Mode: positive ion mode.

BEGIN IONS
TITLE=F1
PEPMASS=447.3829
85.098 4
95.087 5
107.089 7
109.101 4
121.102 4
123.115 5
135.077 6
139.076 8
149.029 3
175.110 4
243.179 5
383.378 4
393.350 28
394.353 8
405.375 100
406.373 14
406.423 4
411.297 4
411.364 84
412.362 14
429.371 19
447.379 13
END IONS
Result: Mass differences fit H2O to 429.371, 3 H2O to 393.350. RT = 18.5 min

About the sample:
Source given for the study: eudicotyledons
Acquired on: Maxis II q-TOF
Preparation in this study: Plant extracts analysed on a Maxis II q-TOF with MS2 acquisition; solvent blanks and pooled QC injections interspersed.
Study: Various plant parts
